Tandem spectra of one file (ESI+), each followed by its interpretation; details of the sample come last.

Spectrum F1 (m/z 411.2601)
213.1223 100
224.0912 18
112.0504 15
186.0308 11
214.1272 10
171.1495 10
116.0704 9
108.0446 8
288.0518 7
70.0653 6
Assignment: Tentatively CC(C)C(N)C(=O)NC(C(=O)N1CCCC1C(=O)N1CCCC1C(=O)O)C(C)C or a related isomer (C20H34N4O5, [M+H]+). Class: Polypeptides. Eluted at 114 s.
Candidates for C20H34N4O5 [M+H]+, with the chance of each: CC(C)C(N)C(=O)NC(C(=O)N1CCCC1C(=O)N1CCCC1C(=O)O)C(C)C (63%); other (37%)
Peak formulas, by exact mass: 70.0653 C4H8N+; 108.0446 C6H6NO+; 112.0504 C4H6N3O+; 116.0704 C5H10NO2+; 171.1495 C9H19N2O+; 186.0308 C11H6O3+•; 213.1223 C10H17N2O3+; 224.0912 C11H14NO4+

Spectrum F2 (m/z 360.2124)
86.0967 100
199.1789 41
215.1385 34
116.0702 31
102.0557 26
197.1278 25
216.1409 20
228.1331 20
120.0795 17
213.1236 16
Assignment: Likely formula C16H29N3O6 ([M+H]+, ion C16H30N3O6+). This scan alone may not settle the call. Eluted at 117 s.
Peak formulas, by exact mass: 86.0967 C5H12N+; 102.0557 C4H8NO2+; 116.0702 C5H10NO2+; 120.0795 C8H10N+; 197.1278 C10H17N2O2+; 199.1789 C11H23N2O+; 213.1236 C10H17N2O3+; 215.1385 C10H19N2O3+; 228.1331 C10H18N3O3+

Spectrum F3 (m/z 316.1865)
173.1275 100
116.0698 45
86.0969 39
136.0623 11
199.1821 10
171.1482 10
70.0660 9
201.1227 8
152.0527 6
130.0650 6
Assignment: Likely formula C14H25N3O5 ([M+H]+, ion C14H26N3O5+). This scan alone may not settle the call. Eluted at 118 s.
Candidates for C14H25N3O5 [M+H]+, with the chance of each: Ser-Leu-Pro, CC(C)CC(NC(=O)C(N)CO)C(=O)N1CCCC1C(=O)O (7%); Ser-Ile-Pro, CCC(C)C(NC(=O)C(N)CO)C(=O)N1CCCC1C(=O)O (7%); Leu-Ser-Pro, CC(C)CC(N)C(=O)NC(CO)C(=O)N1CCCC1C(=O)O (4%); Thr-Val-Pro, CC(C)C(NC(=O)C(N)C(C)O)C(=O)N1CCCC1C(=O)O (4%); other (78%)
Peak formulas, by exact mass: 70.0660 C4H8N+; 86.0969 C5H12N+; 116.0698 C5H10NO2+; 130.0650 C9H8N+; 136.0623 C7H8N2O+•; 171.1482 C9H19N2O+; 173.1275 C8H17N2O2+; 201.1227 C9H17N2O3+

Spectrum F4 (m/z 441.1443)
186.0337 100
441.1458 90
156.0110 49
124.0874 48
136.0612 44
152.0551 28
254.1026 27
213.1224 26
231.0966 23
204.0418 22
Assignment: [M+H]+ of C18H24N4O7S; best candidate, uncertain: Cc1cc(C)nc(NS(=O)(=O)c2ccc(NC3OC(CO)C(O)C(O)C3O)cc2)n1. Class: Benzene and substituted derivatives. This scan alone may not settle the call. Eluted at 119 s.
Candidates for C18H24N4O7S [M+H]+, with the chance of each: Cc1cc(C)nc(NS(=O)(=O)c2ccc(NC3OC(CO)C(O)C(O)C3O)cc2)n1 (66%); other (34%)
Peak formulas, by exact mass: 124.0874 C6H10N3+; 152.0551 C4H10NO5+; 156.0110 C6H6NO2S+; 213.1224 C10H17N2O3+; 231.0966 C9H15N2O5+; 254.1026 C12H16NO5+; 441.1458 C18H25N4O7S+ precursor

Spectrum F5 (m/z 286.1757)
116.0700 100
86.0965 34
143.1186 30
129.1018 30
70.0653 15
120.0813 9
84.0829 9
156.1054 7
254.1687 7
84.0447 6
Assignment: Likely formula C13H23N3O4 ([M+H]+, ion C13H24N3O4+). This scan alone may not settle the call. Eluted at 121 s.
Candidates for C13H23N3O4 [M+H]+, with the chance of each: Gly-Ile-Pro, CCC(C)C(NC(=O)CN)C(=O)N1CCCC1C(=O)O (5%); CC(C)CC(N)C(=O)NCC(=O)N1CCCC1C(=O)O (5%); Gly-Leu-Pro, CC(C)CC(NC(=O)CN)C(=O)N1CCCC1C(=O)O (3%); other (87%)
Peak formulas, by exact mass: 70.0653 C4H8N+; 84.0447 C4H6NO+; 86.0965 C5H12N+; 116.0700 C5H10NO2+; 120.0813 C8H10N+; 129.1018 C6H13N2O+; 143.1186 C7H15N2O+

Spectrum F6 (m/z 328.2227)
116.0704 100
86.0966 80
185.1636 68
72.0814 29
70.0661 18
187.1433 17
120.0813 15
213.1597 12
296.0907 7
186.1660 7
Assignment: Tentatively Leu-Val-Pro, CC(C)CC(N)C(=O)NC(C(=O)N1CCCC1C(=O)O)C(C)C or a related isomer (C16H29N3O4, [M+H]+). Class: Carboxylic acids and derivatives. Eluted at 122 s.
Candidates for C16H29N3O4 [M+H]+, with the chance of each: Ile-Val-Pro, CCC(C)C(N)C(=O)NC(C(=O)N1CCCC1C(=O)O)C(C)C (10%); Val-Ile-Pro, CCC(C)C(NC(=O)C(N)C(C)C)C(=O)N1CCCC1C(=O)O (8%); Leu-Val-Pro, CC(C)CC(N)C(=O)NC(C(=O)N1CCCC1C(=O)O)C(C)C (6%); Val-Leu-Pro, CC(C)CC(NC(=O)C(N)C(C)C)C(=O)N1CCCC1C(=O)O (4%); other (72%)
Peak formulas, by exact mass: 72.0814 C4H10N+; 86.0966 C5H12N+; 116.0704 C5H10NO2+; 120.0813 C8H10N+; 185.1636 C10H21N2O+; 187.1433 C9H19N2O2+; 213.1597 C11H21N2O2+

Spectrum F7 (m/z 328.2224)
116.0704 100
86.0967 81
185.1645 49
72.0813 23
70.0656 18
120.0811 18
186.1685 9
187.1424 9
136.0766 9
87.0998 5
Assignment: Tentatively Leu-Val-Pro, CC(C)CC(N)C(=O)NC(C(=O)N1CCCC1C(=O)O)C(C)C or a related isomer (C16H29N3O4, [M+H]+). Class: Carboxylic acids and derivatives. Eluted at 124 s.
Candidates for C16H29N3O4 [M+H]+, with the chance of each: Ile-Val-Pro, CCC(C)C(N)C(=O)NC(C(=O)N1CCCC1C(=O)O)C(C)C (10%); Val-Ile-Pro, CCC(C)C(NC(=O)C(N)C(C)C)C(=O)N1CCCC1C(=O)O (8%); Leu-Val-Pro, CC(C)CC(N)C(=O)NC(C(=O)N1CCCC1C(=O)O)C(C)C (6%); Val-Leu-Pro, CC(C)CC(NC(=O)C(N)C(C)C)C(=O)N1CCCC1C(=O)O (4%); other (72%)
Peak formulas, by exact mass: 70.0656 C4H8N+; 72.0813 C4H10N+; 86.0967 C5H12N+; 116.0704 C5H10NO2+; 120.0811 C8H10N+; 185.1645 C10H21N2O+; 187.1424 C9H19N2O2+

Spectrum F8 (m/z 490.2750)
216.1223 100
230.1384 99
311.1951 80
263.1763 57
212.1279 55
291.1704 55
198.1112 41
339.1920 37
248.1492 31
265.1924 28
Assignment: Likely formula C22H39N3O9 ([M+H]+, ion C22H40N3O9+). Class: Carboxylic acids and derivatives. Eluted at 125 s.
Peak formulas, by exact mass: 198.1112 C10H16NO3+; 212.1279 C11H18NO3+; 216.1223 C10H18NO4+; 230.1384 C11H20NO4+; 248.1492 C11H22NO5+; 263.1763 C15H23N2O2+; 311.1951 C16H27N2O4+; 339.1920 C17H27N2O5+

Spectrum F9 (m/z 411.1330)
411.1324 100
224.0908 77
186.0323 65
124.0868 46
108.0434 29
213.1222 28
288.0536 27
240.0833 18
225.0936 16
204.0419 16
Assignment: Likely formula C17H22N4O6S ([M+H]+, ion C17H23N4O6S+). Eluted at 126 s.
Candidates for C17H22N4O6S [M+H]+, with the chance of each: Cc1cc(C)nc(NS(=O)(=O)c2ccc(NC3OCC(O)C(O)C3O)cc2)n1 (in silico) (17%); other (83%)
Peak formulas, by exact mass: 108.0434 C6H6NO+; 124.0868 C6H10N3+; 213.1222 C10H17N2O3+; 224.0908 C11H14NO4+; 240.0833 C15H14NS+; 288.0536 C11H14NO6S+; 411.1324 C17H23N4O6S+ precursor

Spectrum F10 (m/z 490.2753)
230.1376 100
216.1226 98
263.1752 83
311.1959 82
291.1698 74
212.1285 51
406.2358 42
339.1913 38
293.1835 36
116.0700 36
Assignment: Likely formula C22H39N3O9 ([M+H]+, ion C22H40N3O9+). Class: Carboxylic acids and derivatives. Eluted at 126 s.
Peak formulas, by exact mass: 116.0700 C5H10NO2+; 212.1285 C11H18NO3+; 216.1226 C10H18NO4+; 230.1376 C11H20NO4+; 263.1752 C15H23N2O2+; 293.1835 C16H25N2O3+; 311.1959 C16H27N2O4+; 339.1913 C17H27N2O5+

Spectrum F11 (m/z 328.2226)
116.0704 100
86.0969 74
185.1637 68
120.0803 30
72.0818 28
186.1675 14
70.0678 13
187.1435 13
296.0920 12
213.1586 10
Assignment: Tentatively Leu-Val-Pro, CC(C)CC(N)C(=O)NC(C(=O)N1CCCC1C(=O)O)C(C)C or a related isomer (C16H29N3O4, [M+H]+). Class: Carboxylic acids and derivatives. Eluted at 127 s.
Candidates for C16H29N3O4 [M+H]+, with the chance of each: Ile-Val-Pro, CCC(C)C(N)C(=O)NC(C(=O)N1CCCC1C(=O)O)C(C)C (10%); Val-Ile-Pro, CCC(C)C(NC(=O)C(N)C(C)C)C(=O)N1CCCC1C(=O)O (8%); Leu-Val-Pro, CC(C)CC(N)C(=O)NC(C(=O)N1CCCC1C(=O)O)C(C)C (6%); Val-Leu-Pro, CC(C)CC(NC(=O)C(N)C(C)C)C(=O)N1CCCC1C(=O)O (4%); other (72%)
Peak formulas, by exact mass: 86.0969 C5H12N+; 116.0704 C5H10NO2+; 120.0803 C8H10N+; 185.1637 C10H21N2O+; 187.1435 C9H19N2O2+; 213.1586 C11H21N2O2+

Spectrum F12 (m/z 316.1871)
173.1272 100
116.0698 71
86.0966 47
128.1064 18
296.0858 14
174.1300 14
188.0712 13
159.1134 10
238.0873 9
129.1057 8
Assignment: Likely formula C14H25N3O5 ([M+H]+, ion C14H26N3O5+). This scan alone may not settle the call. Eluted at 128 s.
Candidates for C14H25N3O5 [M+H]+, with the chance of each: Ser-Leu-Pro, CC(C)CC(NC(=O)C(N)CO)C(=O)N1CCCC1C(=O)O (7%); Ser-Ile-Pro, CCC(C)C(NC(=O)C(N)CO)C(=O)N1CCCC1C(=O)O (6%); Leu-Ser-Pro, CC(C)CC(N)C(=O)NC(CO)C(=O)N1CCCC1C(=O)O (4%); Thr-Val-Pro, CC(C)C(NC(=O)C(N)C(C)O)C(=O)N1CCCC1C(=O)O (3%); other (80%)
Peak formulas, by exact mass: 86.0966 C5H12N+; 116.0698 C5H10NO2+; 128.1064 C7H14NO+; 159.1134 C7H15N2O2+; 173.1272 C8H17N2O2+; 188.0712 C11H10NO2+

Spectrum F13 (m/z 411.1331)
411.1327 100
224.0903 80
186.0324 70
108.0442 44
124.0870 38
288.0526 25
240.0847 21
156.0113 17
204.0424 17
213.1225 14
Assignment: Likely formula C17H22N4O6S ([M+H]+, ion C17H23N4O6S+). Eluted at 129 s.
Candidates for C17H22N4O6S [M+H]+, with the chance of each: Cc1cc(C)nc(NS(=O)(=O)c2ccc(NC3OCC(O)C(O)C3O)cc2)n1 (in silico) (17%); other (83%)
Peak formulas, by exact mass: 108.0442 C6H6NO+; 124.0870 C6H10N3+; 156.0113 C6H6NO2S+; 213.1225 C10H17N2O3+; 224.0903 C11H14NO4+; 288.0526 C11H14NO6S+; 411.1327 C17H23N4O6S+ precursor

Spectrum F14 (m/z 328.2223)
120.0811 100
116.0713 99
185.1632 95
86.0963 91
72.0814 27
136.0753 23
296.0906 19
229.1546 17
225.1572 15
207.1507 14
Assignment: Tentatively Ile-Val-Pro, CCC(C)C(N)C(=O)NC(C(=O)N1CCCC1C(=O)O)C(C)C or a related isomer (C16H29N3O4, [M+H]+). Class: Carboxylic acids and derivatives. Eluted at 129 s.
Candidates for C16H29N3O4 [M+H]+, with the chance of each: Leu-Val-Pro, CC(C)CC(N)C(=O)NC(C(=O)N1CCCC1C(=O)O)C(C)C (7%); Val-Leu-Pro, CC(C)CC(NC(=O)C(N)C(C)C)C(=O)N1CCCC1C(=O)O (5%); Ile-Val-Pro, CCC(C)C(N)C(=O)NC(C(=O)N1CCCC1C(=O)O)C(C)C (4%); other (84%)
Peak formulas, by exact mass: 72.0814 C4H10N+; 86.0963 C5H12N+; 116.0713 C5H10NO2+; 120.0811 C8H10N+; 136.0753 C8H10NO+; 185.1632 C10H21N2O+; 229.1546 C11H21N2O3+ (C5H9NO lost)

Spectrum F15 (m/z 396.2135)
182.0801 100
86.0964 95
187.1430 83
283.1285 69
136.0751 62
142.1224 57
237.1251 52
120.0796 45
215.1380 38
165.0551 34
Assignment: Tentatively Thr-Leu-Tyr, CC(C)CC(NC(=O)C(N)C(C)O)C(=O)NC(Cc1ccc(O)cc1)C(=O)O or a related isomer (C19H29N3O6, [M+H]+). Class: Polypeptides. Eluted at 129 s.
Peak formulas, by exact mass: 86.0964 C5H12N+; 120.0796 C8H10N+; 136.0751 C8H10NO+; 142.1224 C8H16NO+; 165.0551 C9H9O3+; 182.0801 C9H12NO3+; 187.1430 C9H19N2O2+; 215.1380 C10H19N2O3+; 283.1285 C13H19N2O5+

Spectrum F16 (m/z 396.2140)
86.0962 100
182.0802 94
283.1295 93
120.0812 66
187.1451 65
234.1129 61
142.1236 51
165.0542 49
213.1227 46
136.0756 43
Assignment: Tentatively Thr-Leu-Tyr, CC(C)CC(NC(=O)C(N)C(C)O)C(=O)NC(Cc1ccc(O)cc1)C(=O)O or a related isomer (C19H29N3O6, [M+H]+). Class: Polypeptides. Eluted at 131 s.
Peak formulas, by exact mass: 86.0962 C5H12N+; 120.0812 C8H10N+; 136.0756 C8H10NO+; 165.0542 C9H9O3+; 182.0802 C9H12NO3+; 213.1227 C10H17N2O3+; 234.1129 C13H16NO3+; 283.1295 C13H19N2O5+

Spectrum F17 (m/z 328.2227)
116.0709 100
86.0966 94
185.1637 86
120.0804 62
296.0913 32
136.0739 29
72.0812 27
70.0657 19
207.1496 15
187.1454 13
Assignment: Tentatively Leu-Val-Pro, CC(C)CC(N)C(=O)NC(C(=O)N1CCCC1C(=O)O)C(C)C or a related isomer (C16H29N3O4, [M+H]+). This scan alone may not settle the call. Eluted at 131 s.
Candidates for C16H29N3O4 [M+H]+, with the chance of each: Leu-Val-Pro, CC(C)CC(N)C(=O)NC(C(=O)N1CCCC1C(=O)O)C(C)C (5%); Val-Leu-Pro, CC(C)CC(NC(=O)C(N)C(C)C)C(=O)N1CCCC1C(=O)O (5%); Ile-Val-Pro, CCC(C)C(N)C(=O)NC(C(=O)N1CCCC1C(=O)O)C(C)C (5%); Val-Ile-Pro, CCC(C)C(NC(=O)C(N)C(C)C)C(=O)N1CCCC1C(=O)O (4%); other (81%)
Peak formulas, by exact mass: 70.0657 C4H8N+; 72.0812 C4H10N+; 86.0966 C5H12N+; 116.0709 C5H10NO2+; 120.0804 C8H10N+; 185.1637 C10H21N2O+; 207.1496 C12H19N2O+

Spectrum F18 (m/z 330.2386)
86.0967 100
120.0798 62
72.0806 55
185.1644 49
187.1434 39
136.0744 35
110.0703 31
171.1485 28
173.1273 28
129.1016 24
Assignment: Likely formula C16H31N3O4 ([M+H]+, ion C16H32N3O4+). This scan alone may not settle the call. Eluted at 135 s.
Candidates for C16H31N3O4 [M+H]+, with the chance of each: Leu-Val-Val, CC(C)CC(N)C(=O)NC(C(=O)NC(C(=O)O)C(C)C)C(C)C (7%); Ile-Val-Val, CCC(C)C(N)C(=O)NC(C(=O)NC(C(=O)O)C(C)C)C(C)C (4%); Val-Val-Ile, CCC(C)C(NC(=O)C(NC(=O)C(N)C(C)C)C(C)C)C(=O)O (3%); other (86%)
Peak formulas, by exact mass: 72.0806 C4H10N+; 86.0967 C5H12N+; 110.0703 C5H8N3+; 120.0798 C8H10N+; 129.1016 C6H13N2O+; 136.0744 C8H10NO+; 171.1485 C9H19N2O+; 173.1273 C8H17N2O2+; 185.1644 C10H21N2O+; 187.1434 C9H19N2O2+

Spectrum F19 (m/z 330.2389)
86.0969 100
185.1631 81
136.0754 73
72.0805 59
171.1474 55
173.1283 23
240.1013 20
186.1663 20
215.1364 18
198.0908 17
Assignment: The ion is C16H32N3O4+. This scan alone may not settle the call. Eluted at 139 s.

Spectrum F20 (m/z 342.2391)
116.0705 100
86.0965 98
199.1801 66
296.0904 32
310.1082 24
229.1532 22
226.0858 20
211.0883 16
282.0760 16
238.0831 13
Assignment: Likely formula C17H31N3O4 ([M+H]+, ion C17H32N3O4+). Eluted at 141 s.
Candidates for C17H31N3O4 [M+H]+, with the chance of each: Ile-Leu-Pro, CCC(C)C(N)C(=O)NC(CC(C)C)C(=O)N1CCCC1C(=O)O (20%); Leu-Ile-Pro, CCC(C)C(NC(=O)C(N)CC(C)C)C(=O)N1CCCC1C(=O)O (16%); Ile-Ile-Pro, CCC(C)C(N)C(=O)NC(C(=O)N1CCCC1C(=O)O)C(C)CC (16%); Leu-Leu-Pro, CC(C)CC(N)C(=O)NC(CC(C)C)C(=O)N1CCCC1C(=O)O (15%); other (33%)
Peak formulas, by exact mass: 86.0965 C5H12N+; 116.0705 C5H10NO2+; 199.1801 C11H23N2O+; 229.1532 C11H21N2O3+

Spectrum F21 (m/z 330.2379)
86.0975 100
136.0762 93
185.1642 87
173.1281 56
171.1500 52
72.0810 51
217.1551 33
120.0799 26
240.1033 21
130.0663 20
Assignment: Likely formula C16H31N3O4 ([M+H]+, ion C16H32N3O4+). Eluted at 141 s.
Candidates for C16H31N3O4 [M+H]+, with the chance of each: Leu-Val-Val, CC(C)CC(N)C(=O)NC(C(=O)NC(C(=O)O)C(C)C)C(C)C (9%); Ile-Val-Val, CCC(C)C(N)C(=O)NC(C(=O)NC(C(=O)O)C(C)C)C(C)C (4%); Val-Val-Ile, CCC(C)C(NC(=O)C(NC(=O)C(N)C(C)C)C(C)C)C(=O)O (4%); other (83%)
Peak formulas, by exact mass: 72.0810 C4H10N+; 120.0799 C8H10N+; 136.0762 C8H10NO+; 173.1281 C8H17N2O2+; 185.1642 C10H21N2O+; 217.1551 C10H21N2O3+

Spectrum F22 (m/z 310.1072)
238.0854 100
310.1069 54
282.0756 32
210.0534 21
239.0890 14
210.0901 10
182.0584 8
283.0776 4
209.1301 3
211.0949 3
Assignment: Ion formula probably C18H16NO4+. Eluted at 142 s.
Peak formulas, by exact mass: 182.0584 C12H8NO+; 210.0534 C13H8NO2+; 210.0901 C14H12NO+; 238.0854 C15H12NO2+ (C3H4O2 lost); 282.0756 C16H12NO4+ (C2H4 lost); 310.1069 C18H16NO4+ precursor

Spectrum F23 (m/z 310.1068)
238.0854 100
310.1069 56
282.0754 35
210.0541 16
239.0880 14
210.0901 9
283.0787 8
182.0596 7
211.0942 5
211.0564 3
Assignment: Ion formula probably C18H16NO4+. Eluted at 144 s.
Peak formulas, by exact mass: 182.0596 C12H8NO+; 210.0541 C13H8NO2+; 210.0901 C14H12NO+; 238.0854 C15H12NO2+ (C3H4O2 lost); 282.0754 C16H12NO4+ (C2H4 lost); 310.1069 C18H16NO4+ precursor

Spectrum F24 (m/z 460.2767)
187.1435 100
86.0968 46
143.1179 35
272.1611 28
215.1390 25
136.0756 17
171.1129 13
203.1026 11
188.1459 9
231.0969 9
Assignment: Ion formula probably C20H38N5O7+. Eluted at 146 s.
Peak formulas, by exact mass: 86.0968 C5H12N+; 136.0756 C8H10NO+; 143.1179 C7H15N2O+; 171.1129 C8H15N2O2+; 187.1435 C9H19N2O2+; 203.1026 C8H15N2O4+; 215.1390 C10H19N2O3+; 231.0969 C9H15N2O5+

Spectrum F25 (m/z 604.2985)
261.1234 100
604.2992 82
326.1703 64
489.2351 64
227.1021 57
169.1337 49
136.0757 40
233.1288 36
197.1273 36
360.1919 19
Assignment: Likely beta-casochemotide-1, CC(C)C(NC(=O)C1CCCN1C(=O)C(N)Cc1ccc(O)cc1)C(=O)NC(CCC(=O)O)C(=O)N1CCCC1C(=O)O or a close isomer (C29H41N5O9, [M+H]+). Class: Polypeptides. Eluted at 147 s.
Candidates for C29H41N5O9 [M+H]+, with the chance of each: beta-casochemotide-1, CC(C)C(NC(=O)C1CCCN1C(=O)C(N)Cc1ccc(O)cc1)C(=O)NC(CCC(=O)O)C(=O)N1CCCC1C(=O)O (72%); other (28%)
Peak formulas, by exact mass: 136.0757 C8H10NO+; 169.1337 C9H17N2O+; 197.1273 C10H17N2O2+; 227.1021 C10H15N2O4+; 233.1288 C13H17N2O2+; 261.1234 C14H17N2O3+; 326.1703 C15H24N3O5+; 360.1919 C19H26N3O4+; 489.2351 C24H33N4O7+; 604.2992 C29H42N5O9+ precursor

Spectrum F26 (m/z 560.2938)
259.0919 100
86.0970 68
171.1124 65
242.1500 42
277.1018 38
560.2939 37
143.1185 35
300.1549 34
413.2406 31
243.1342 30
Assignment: Ion formula probably C24H42N5O10+. Eluted at 147 s.
Peak formulas, by exact mass: 86.0970 C5H12N+; 143.1185 C7H15N2O+; 171.1124 C8H15N2O2+; 242.1500 C11H20N3O3+; 243.1342 C11H19N2O4+; 259.0919 C10H15N2O6+; 300.1549 C13H22N3O5+; 560.2939 C24H42N5O10+ precursor

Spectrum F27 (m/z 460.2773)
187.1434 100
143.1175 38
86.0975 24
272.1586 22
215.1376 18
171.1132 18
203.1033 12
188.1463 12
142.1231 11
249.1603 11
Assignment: Ion formula probably C20H38N5O7+. Eluted at 147 s.
Peak formulas, by exact mass: 142.1231 C8H16NO+; 143.1175 C7H15N2O+; 171.1132 C8H15N2O2+; 187.1434 C9H19N2O2+; 203.1033 C8H15N2O4+; 215.1376 C10H19N2O3+; 249.1603 C14H21N2O2+; 272.1586 C12H22N3O4+

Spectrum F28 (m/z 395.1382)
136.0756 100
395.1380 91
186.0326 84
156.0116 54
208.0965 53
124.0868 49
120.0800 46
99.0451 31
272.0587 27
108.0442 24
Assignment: Ion formula probably C17H23N4O5S+. Eluted at 150 s.
Peak formulas, by exact mass: 108.0442 C6H6NO+; 120.0800 C8H10N+; 124.0868 C6H10N3+; 136.0756 C8H10NO+; 156.0116 C6H6NO2S+; 208.0965 C11H14NO3+; 272.0587 C11H14NO5S+; 395.1380 C17H23N4O5S+ precursor

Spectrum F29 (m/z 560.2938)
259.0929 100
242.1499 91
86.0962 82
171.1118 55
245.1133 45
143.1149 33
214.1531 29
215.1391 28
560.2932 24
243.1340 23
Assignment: Ion formula probably C24H42N5O10+. Eluted at 151 s.
Peak formulas, by exact mass: 86.0962 C5H12N+; 171.1118 C8H15N2O2+; 214.1531 C10H20N3O2+; 215.1391 C10H19N2O3+; 242.1499 C11H20N3O3+; 243.1340 C11H19N2O4+; 245.1133 C10H17N2O5+; 259.0929 C10H15N2O6+; 560.2932 C24H42N5O10+ precursor

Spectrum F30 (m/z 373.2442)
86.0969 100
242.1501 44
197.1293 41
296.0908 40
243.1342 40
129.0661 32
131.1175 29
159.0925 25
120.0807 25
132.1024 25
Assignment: Ion formula probably C17H33N4O5+. Eluted at 151 s.
Peak formulas, by exact mass: 86.0969 C5H12N+; 120.0807 C8H10N+; 129.0661 C5H9N2O2+; 131.1175 C6H15N2O+; 132.1024 C6H14NO2+; 242.1501 C11H20N3O3+; 243.1342 C11H19N2O4+

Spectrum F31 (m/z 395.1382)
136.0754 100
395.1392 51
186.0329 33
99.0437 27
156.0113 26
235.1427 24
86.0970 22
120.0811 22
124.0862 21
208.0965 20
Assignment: Ion formula probably C17H23N4O5S+. Eluted at 154 s.
Peak formulas, by exact mass: 86.0970 C5H12N+; 99.0437 C5H7O2+; 120.0811 C8H10N+; 124.0862 C6H10N3+; 136.0754 C8H10NO+; 156.0113 C6H6NO2S+; 208.0965 C11H14NO3+; 235.1427 C13H19N2O2+; 395.1392 C17H23N4O5S+ precursor

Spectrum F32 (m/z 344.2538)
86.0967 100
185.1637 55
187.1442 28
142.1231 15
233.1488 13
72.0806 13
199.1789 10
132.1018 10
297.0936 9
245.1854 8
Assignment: Tentatively Val-Ile-Ile, CCC(C)C(NC(=O)C(NC(=O)C(N)C(C)C)C(C)CC)C(=O)O or a related isomer (C17H33N3O4, [M+H]+). Eluted at 155 s.
Peak formulas, by exact mass: 72.0806 C4H10N+; 86.0967 C5H12N+; 132.1018 C6H14NO2+; 142.1231 C8H16NO+; 185.1637 C10H21N2O+; 187.1442 C9H19N2O2+; 199.1789 C11H23N2O+; 233.1488 C10H21N2O4+; 245.1854 C12H25N2O3+ (C5H9NO lost)

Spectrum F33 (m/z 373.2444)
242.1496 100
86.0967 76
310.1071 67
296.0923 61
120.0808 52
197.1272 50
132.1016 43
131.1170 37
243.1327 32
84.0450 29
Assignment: Ion formula probably C17H33N4O5+. Eluted at 156 s.
Peak formulas, by exact mass: 84.0450 C4H6NO+; 86.0967 C5H12N+; 120.0808 C8H10N+; 131.1170 C6H15N2O+; 132.1016 C6H14NO2+; 197.1272 C10H17N2O2+; 242.1496 C11H20N3O3+; 243.1327 C11H19N2O4+

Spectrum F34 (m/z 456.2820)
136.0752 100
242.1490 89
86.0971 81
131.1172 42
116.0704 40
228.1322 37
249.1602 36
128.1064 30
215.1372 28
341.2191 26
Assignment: Likely formula C21H37N5O6 ([M+H]+, ion C21H38N5O6+). Eluted at 156 s.
Peak formulas, by exact mass: 86.0971 C5H12N+; 116.0704 C5H10NO2+; 128.1064 C7H14NO+; 131.1172 C6H15N2O+; 136.0752 C8H10NO+; 228.1322 C10H18N3O3+; 242.1490 C11H20N3O3+; 249.1602 C14H21N2O2+

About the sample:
Source: Pseudomonas aeruginosa
Instrument: impact
Time: 72 h
Strain: PAO1
Setting: static 24-well plate, 37 C
Porcine gastric mucin % w/v: 0.5
Medium: Soothill artificial sputum medium
Title: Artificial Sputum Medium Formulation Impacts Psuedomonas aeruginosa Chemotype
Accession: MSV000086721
